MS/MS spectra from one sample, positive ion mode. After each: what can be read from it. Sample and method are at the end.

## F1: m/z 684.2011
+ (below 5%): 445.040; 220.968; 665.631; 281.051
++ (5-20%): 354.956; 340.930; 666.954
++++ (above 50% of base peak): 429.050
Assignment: Reads as siloxane background ion. A better scan would help confirm this. Confidence 0.93. tR 106 s.

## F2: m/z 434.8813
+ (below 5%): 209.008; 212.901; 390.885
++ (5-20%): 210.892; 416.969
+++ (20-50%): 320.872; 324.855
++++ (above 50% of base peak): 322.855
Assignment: Reads as inorganic or metal-containing ion. Confidence 0.80. tR 108 s.

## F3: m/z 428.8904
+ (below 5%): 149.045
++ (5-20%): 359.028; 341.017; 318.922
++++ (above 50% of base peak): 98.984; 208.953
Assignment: Likely Tris(1,3-dichloro-2-propyl) phosphate, O=P(OC(CCl)CCl)(OC(CCl)CCl)OC(CCl)CCl or a close isomer (C9H15Cl6O4P, [M+H]+). Confidence 0.77. tR 146 s.
Chance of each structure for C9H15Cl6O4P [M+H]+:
- Tris(1,3-dichloro-2-propyl) phosphate, O=P(OC(CCl)CCl)(OC(CCl)CCl)OC(CCl)CCl: 40%
- other: 60%
Peak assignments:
- m/z 208.953 C3H8Cl2O4P+

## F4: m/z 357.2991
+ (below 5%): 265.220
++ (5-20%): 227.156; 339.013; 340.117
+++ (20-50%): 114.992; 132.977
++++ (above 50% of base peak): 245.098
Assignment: Ion formula probably C21H41O4+. A better scan would help confirm this. Some main peaks are unassigned, so the spectrum may be mixed. tR 134 s.

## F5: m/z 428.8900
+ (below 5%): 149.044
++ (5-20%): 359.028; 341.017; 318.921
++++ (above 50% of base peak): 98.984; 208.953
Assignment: Likely Tris(1,3-dichloro-2-propyl) phosphate, O=P(OC(CCl)CCl)(OC(CCl)CCl)OC(CCl)CCl or a close isomer (C9H15Cl6O4P, [M+H]+). Confidence 0.77. tR 81 s.
Chance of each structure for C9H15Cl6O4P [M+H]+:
- Tris(1,3-dichloro-2-propyl) phosphate, O=P(OC(CCl)CCl)(OC(CCl)CCl)OC(CCl)CCl: 40%
- other: 60%
Peak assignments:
- m/z 208.953 C3H8Cl2O4P+

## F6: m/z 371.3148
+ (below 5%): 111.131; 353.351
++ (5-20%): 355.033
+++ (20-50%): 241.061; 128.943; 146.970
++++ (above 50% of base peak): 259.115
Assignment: Ion formula C22H43O4+; adduct and structure open. A better scan would help confirm this. Some main peaks are unassigned, so the spectrum may be mixed. tR 94 s.

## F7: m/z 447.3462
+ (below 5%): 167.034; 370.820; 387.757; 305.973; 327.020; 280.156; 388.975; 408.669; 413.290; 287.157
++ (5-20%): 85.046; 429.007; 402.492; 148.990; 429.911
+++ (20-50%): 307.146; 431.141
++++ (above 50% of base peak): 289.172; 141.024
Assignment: Ion formula probably C28H47O4+. A better scan would help confirm this. Some main peaks are unassigned, so the spectrum may be mixed. tR 142 s.

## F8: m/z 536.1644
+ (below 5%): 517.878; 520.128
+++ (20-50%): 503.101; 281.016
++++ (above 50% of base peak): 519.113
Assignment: Reads as siloxane background ion. A better scan would help confirm this. Confidence 0.93. tR 96 s.

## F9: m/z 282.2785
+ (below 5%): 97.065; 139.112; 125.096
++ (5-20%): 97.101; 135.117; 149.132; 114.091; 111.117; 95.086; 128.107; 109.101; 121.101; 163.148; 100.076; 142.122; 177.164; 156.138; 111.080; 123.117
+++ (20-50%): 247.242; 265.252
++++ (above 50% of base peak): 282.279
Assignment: Tentatively the lipid FA 18:1 amide (C18H35NO, [M+H]+). Confidence 0.50. tR 131 s.
Peak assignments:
- m/z 95.086 C7H11+
- m/z 97.065 C6H9O+
- m/z 97.101 C7H13+
- m/z 100.076 C5H10NO+
- m/z 109.101 C8H13+
- m/z 111.080 C7H11O+
- m/z 111.117 C8H15+
- m/z 114.091 C6H12NO+
- m/z 121.101 C9H13+
- m/z 123.117 C9H15+
- m/z 125.096 C8H13O+
- m/z 128.107 C7H14NO+
- m/z 135.117 C10H15+
- m/z 139.112 C9H15O+
- m/z 142.122 C8H16NO+
- m/z 149.132 C11H17+
- m/z 156.138 C9H18NO+
- m/z 247.242 C18H31+ (loss of H2O + NH3)
- m/z 265.252 C18H33O+ (loss of NH3)
- m/z 282.279 C18H36NO+ (precursor)

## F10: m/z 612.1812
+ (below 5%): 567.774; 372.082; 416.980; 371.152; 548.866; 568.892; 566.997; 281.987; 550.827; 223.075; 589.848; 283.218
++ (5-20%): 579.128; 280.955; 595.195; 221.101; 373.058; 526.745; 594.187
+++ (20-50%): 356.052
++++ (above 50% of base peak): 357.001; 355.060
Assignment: Reads as siloxane background ion. A better scan would help confirm this. Confidence 0.93. tR 115 s.

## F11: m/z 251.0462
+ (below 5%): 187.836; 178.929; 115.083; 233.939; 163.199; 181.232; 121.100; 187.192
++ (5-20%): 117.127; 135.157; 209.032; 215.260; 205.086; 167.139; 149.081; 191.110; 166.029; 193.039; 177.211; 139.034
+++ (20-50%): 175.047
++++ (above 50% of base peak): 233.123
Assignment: Reads as inorganic or metal-containing ion. A better scan would help confirm this. Confidence 0.78. tR 87 s.

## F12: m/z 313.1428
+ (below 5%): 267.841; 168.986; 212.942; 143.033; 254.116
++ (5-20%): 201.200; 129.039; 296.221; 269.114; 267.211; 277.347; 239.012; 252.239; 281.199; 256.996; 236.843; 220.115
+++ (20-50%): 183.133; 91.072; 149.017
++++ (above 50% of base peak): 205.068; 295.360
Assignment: Ion formula probably C19H21O4+. A better scan would help confirm this. Some main peaks are unassigned, so the spectrum may be mixed. tR 110 s.

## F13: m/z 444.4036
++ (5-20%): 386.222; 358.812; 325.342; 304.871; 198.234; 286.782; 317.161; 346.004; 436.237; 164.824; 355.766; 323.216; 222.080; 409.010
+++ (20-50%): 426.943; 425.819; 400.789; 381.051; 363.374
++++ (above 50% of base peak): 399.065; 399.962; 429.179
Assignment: Ion formula probably C26H54NO4+. A better scan would help confirm this. Some main peaks are unassigned, so the spectrum may be mixed. tR 119 s.

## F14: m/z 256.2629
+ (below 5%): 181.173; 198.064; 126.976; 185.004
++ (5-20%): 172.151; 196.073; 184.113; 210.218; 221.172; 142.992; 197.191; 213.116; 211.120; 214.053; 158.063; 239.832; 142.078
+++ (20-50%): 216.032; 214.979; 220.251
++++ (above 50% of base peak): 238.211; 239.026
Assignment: Ion formula probably C16H34NO+. Some main peaks are unassigned, so the spectrum may be mixed. tR 135 s.

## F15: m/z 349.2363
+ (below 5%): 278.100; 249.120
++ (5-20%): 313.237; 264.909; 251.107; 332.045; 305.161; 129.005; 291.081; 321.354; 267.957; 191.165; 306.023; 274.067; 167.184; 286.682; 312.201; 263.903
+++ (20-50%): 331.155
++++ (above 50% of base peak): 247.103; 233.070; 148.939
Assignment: Ion formula probably C21H33O4+. A better scan would help confirm this. Some main peaks are unassigned, so the spectrum may be mixed. tR 117 s.

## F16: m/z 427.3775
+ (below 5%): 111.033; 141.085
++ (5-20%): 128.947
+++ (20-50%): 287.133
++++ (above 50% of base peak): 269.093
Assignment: Ion formula C26H51O4+; adduct and structure open. A better scan would help confirm this. Some main peaks are unassigned, so the spectrum may be mixed. tR 143 s.

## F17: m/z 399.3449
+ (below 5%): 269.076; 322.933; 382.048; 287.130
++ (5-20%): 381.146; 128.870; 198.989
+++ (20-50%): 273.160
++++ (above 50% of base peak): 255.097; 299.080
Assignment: Ion formula C24H47O4+; adduct and structure open. A better scan would help confirm this. Some main peaks are unassigned, so the spectrum may be mixed. tR 126 s.

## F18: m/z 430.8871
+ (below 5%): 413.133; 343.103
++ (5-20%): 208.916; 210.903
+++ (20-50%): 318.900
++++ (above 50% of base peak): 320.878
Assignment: Reads as inorganic or metal-containing ion. A better scan would help confirm this. Confidence 0.78. tR 136 s.

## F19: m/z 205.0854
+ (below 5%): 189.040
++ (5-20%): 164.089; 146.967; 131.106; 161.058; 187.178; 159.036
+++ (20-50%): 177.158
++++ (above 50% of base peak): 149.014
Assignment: Ion formula probably C12H13O3+. A better scan would help confirm this. Some main peaks are unassigned, so the spectrum may be mixed. tR 118 s.

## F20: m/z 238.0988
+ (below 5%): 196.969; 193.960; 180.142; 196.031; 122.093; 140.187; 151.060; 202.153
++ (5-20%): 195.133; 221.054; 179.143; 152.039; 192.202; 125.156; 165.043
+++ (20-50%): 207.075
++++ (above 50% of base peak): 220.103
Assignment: Ion formula C13H17ClNO+; adduct and structure open. A better scan would help confirm this. Some main peaks are unassigned, so the spectrum may be mixed. tR 125 s.

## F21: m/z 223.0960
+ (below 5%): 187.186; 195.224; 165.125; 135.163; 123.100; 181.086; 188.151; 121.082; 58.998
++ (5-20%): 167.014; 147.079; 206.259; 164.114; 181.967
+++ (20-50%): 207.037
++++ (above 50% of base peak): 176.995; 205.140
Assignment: Ion formula probably C12H15O4+. This ion alone may not settle the call. Some main peaks are unassigned, so the spectrum may be mixed. tR 127 s.

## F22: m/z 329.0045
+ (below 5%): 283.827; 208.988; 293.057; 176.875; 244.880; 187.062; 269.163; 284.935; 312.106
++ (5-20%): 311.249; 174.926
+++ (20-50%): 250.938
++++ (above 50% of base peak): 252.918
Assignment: Reads as inorganic or metal-containing ion. A better scan would help confirm this. Confidence 0.78. tR 129 s.

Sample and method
Organism or sample type: Mus musculus
Acquired on: LTQ Orbitrap Velos
Preparation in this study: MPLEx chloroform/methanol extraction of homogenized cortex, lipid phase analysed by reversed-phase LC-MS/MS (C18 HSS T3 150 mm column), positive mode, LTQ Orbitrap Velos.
This injection: strain: C57BL/6J; time: 2 days; extract: MPLEx chloroform/methanol, lipid phase; material: brain cortex; treatment: West Nile virus E218A mutant; method: LC-MS/MS lipidomics, positive mode, C18 150 mm
Project: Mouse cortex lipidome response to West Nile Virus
Tags: omics, lipidomics, WNV
Accession: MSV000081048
